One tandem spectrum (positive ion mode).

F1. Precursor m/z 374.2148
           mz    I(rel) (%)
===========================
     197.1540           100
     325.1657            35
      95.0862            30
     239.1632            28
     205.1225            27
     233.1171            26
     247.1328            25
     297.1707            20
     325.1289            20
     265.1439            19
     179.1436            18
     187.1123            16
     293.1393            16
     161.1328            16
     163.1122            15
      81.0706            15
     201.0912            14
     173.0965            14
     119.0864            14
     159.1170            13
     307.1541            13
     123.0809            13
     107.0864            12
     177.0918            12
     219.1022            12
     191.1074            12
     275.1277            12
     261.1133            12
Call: Small ions: 161.1328 C12H17+, 159.1170 C12H15+, 119.0864 C9H11+, 95.0862 C7H11+, 81.0706 C6H9+. Retention time: 4.9 min.

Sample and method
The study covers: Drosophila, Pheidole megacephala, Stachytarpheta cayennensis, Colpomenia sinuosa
Acquired on: Q Exactive
Material: seawater dissolved organic matter
Latitude and longitude as deposited: 21.63 N, 158.04 W
Extract: methanol (100%)
Method: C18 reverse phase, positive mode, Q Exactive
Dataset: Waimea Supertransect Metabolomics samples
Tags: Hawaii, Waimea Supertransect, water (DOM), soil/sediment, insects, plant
